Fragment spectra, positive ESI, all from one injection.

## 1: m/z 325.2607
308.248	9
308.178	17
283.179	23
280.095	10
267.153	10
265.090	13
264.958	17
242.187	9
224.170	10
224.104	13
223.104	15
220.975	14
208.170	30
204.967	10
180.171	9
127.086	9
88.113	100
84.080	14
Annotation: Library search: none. No confident formula. Fragments with one fitting formula: 88.113 C5H14N+, 84.080 C5H10N+. Retention time: 1102 s.

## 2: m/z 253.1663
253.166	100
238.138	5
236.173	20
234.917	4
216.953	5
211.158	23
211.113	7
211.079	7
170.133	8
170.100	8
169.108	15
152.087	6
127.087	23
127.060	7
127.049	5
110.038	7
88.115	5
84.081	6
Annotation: Possibly a dimer of the ion at 127.087. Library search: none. No confident formula. Fragments with one fitting formula: 169.108 C7H13N4O+, 127.087 C6H11N2O+, 84.081 C5H10N+. Retention time: 1094 s.

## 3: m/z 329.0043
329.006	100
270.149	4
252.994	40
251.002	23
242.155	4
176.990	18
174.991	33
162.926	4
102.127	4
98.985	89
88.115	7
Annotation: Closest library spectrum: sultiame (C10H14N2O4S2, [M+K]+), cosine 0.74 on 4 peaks; too weak to name it. No confident formula. Retention time: 1087 s.

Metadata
Source: Rattus norvegicus
Material: plasma
Time: 14 week of age
Sex: Male
Method: RP LC-QTOF
Strain: low capacity runner (LCR)
Treatment: untrained control
Study: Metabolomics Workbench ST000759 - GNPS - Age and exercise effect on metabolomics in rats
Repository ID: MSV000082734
